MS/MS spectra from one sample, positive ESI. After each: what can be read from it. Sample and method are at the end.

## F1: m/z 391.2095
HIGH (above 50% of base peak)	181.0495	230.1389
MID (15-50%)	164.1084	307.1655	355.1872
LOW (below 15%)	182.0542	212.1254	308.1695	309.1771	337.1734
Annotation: No formula scored well. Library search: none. Observed at 1.5 min.

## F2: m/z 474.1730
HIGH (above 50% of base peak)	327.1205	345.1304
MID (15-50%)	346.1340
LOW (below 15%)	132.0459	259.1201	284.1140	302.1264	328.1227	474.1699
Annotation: Ion formula C20H24N7O7+; adduct and structure open. Observed at 1.5 min.

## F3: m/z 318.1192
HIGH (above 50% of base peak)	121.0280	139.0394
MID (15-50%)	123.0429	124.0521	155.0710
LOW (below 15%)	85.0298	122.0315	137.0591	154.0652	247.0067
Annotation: Low-mass fragments fit 155.0710 C8H11O3+, 139.0394 C7H7O3+. No formula scored well. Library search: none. Observed at 1.6 min.

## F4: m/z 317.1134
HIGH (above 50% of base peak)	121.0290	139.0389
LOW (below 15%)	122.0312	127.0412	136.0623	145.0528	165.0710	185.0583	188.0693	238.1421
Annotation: Low-mass fragments fit 139.0389 C7H7O3+, 136.0623 C5H6N5+. No formula scored well. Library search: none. Observed at 1.7 min.

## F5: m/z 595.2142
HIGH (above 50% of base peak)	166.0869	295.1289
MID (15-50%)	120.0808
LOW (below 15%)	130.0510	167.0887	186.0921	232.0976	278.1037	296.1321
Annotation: Low-mass fragments fit 166.0869 C9H12NO2+, 120.0808 C8H10N+. Possible markers: 120.0808 (phenylalanine immonium). No formula scored well. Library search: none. Observed at 1.7 min.

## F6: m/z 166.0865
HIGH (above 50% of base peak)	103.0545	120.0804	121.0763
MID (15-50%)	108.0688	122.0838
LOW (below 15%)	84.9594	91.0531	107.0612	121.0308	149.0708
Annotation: C9H12NO2+; most likely C9H11NO2 as [M+H]+. No structure assigned. Much of the strong signal is not assigned to this ion. Observed at 1.8 min.

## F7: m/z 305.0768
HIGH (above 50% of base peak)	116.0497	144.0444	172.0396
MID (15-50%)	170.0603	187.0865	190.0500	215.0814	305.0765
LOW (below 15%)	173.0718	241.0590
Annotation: Tentatively 2-(2-oxo-1,2-dihydroquinoline-4-carboxamido)succinic acid, O=C(O)CC(NC(=O)c1cc(O)nc2ccccc12)C(=O)O or a related isomer (C14H12N2O6, [M+H]+). Class: Carboxylic acids and derivatives. Observed at 1.9 min.
Annotated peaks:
- 116.0497 = C8H6N+
- 144.0444 = C9H6NO+
- 170.0603 = C11H8NO+
- 172.0396 = C10H6NO2+
- 173.0718 = C10H9N2O+
- 187.0865 = C11H11N2O+
- 190.0500 = C10H8NO3+
- 215.0814 = C12H11N2O2+ (C2H2O4 lost)
- 241.0590 = C10H11NO6+•
- 305.0765 = C14H13N2O6+ precursor
Chance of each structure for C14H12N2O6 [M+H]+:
- 0.30 2-(2-oxo-1,2-dihydroquinoline-4-carboxamido)succinic acid, O=C(O)CC(NC(=O)c1cc(O)nc2ccccc12)C(=O)O
- 0.70 something else

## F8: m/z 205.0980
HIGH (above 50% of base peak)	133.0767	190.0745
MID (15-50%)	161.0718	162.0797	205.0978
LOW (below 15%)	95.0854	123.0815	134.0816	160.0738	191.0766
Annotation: C11H13N2O2+; most likely C11H12N2O2 as [M+H]+. No structure assigned. Observed at 2.1 min.
Annotated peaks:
- 95.0854 = C7H11+
- 123.0815 = C8H11O+ (C3H2N2O lost)
- 133.0767 = C8H9N2+ (C3H4O2 lost)
- 161.0718 = C9H9N2O+ (C2H4O lost)
- 162.0797 = C9H10N2O+•
- 190.0745 = C10H10N2O2+•
- 205.0978 = C11H13N2O2+ precursor

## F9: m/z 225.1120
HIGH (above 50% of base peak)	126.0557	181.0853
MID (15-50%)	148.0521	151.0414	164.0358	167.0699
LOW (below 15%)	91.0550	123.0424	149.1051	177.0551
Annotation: Ion formula C12H17O4+; adduct and structure open. A better scan would help confirm this. Much of the strong signal is not assigned to this ion. Observed at 2.3 min.

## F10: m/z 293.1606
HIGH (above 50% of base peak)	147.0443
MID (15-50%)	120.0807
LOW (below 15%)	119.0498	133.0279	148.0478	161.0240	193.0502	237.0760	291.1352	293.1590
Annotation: C14H21N4O3+; most likely C14H20N4O3 as [M+H]+. No structure assigned. A better scan would help confirm this. Observed at 2.3 min.
Annotated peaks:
- 119.0498 = C8H7O+
- 120.0807 = C8H10N+
- 133.0279 = C8H5O2+
- 147.0443 = C9H7O2+
- 161.0240 = C9H5O3+
- 293.1590 = C14H21N4O3+ precursor
Chance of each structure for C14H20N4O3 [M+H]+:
- 0.20 N=C(N)NCC(O)CCNC(=O)C=Cc1ccc(O)cc1
- 0.03 NC(N)=NCCC(O)CNC(=O)C=Cc1ccc(O)cc1
- 0.77 something else

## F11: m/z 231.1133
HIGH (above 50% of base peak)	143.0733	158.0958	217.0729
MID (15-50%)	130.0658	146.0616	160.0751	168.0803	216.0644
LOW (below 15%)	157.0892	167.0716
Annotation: Ion formula C13H15N2O2+; adduct and structure open. A better scan would help confirm this. Observed at 2.3 min.

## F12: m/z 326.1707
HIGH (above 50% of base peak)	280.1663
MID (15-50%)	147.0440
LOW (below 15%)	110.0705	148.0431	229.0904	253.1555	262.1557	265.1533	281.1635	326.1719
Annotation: C15H24N3O5+; most likely C15H23N3O5 as [M+H]+. No structure assigned. A better scan would help confirm this. Observed at 2.3 min.
Annotated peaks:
- 147.0440 = C9H7O2+
- 253.1555 = C13H21N2O3+ (C2H3NO2 lost)
- 262.1557 = C14H20N3O2+ (CH2O2 + H2O lost)
- 280.1663 = C14H22N3O3+ (CH2O2 lost)
- 326.1719 = C15H24N3O5+ precursor

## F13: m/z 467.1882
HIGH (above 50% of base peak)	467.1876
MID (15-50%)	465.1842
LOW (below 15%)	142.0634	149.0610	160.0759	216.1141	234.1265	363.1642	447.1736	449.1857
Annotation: Low-mass fragments fit 160.0759 C10H10NO+. No formula scored well. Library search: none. Observed at 2.4 min.

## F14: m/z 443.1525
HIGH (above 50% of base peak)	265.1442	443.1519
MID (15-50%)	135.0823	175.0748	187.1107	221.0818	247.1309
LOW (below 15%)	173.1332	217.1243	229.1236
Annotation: Low-mass fragments fit 173.1332 C13H17+. No formula scored well. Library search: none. Observed at 2.4 min.

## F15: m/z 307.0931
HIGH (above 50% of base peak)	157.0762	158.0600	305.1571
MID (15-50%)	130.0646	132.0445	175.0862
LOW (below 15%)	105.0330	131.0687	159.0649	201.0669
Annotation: C14H15N2O6+; most likely C14H14N2O6 as [M+H]+. No structure assigned. A better scan would help confirm this. Observed at 2.4 min.
Annotated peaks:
- 105.0330 = C7H5O+
- 130.0646 = C9H8N+
- 132.0445 = C8H6NO+
- 157.0762 = C10H9N2+
- 158.0600 = C10H8NO+
- 175.0862 = C10H11N2O+
- 201.0669 = C11H9N2O2+

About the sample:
Study organism: Rhinoceros
MS platform: maXis
Preparation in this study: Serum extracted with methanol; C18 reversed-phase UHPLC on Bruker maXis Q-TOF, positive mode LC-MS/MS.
Study: SD Zoo - Rhino serum - 2020
Repository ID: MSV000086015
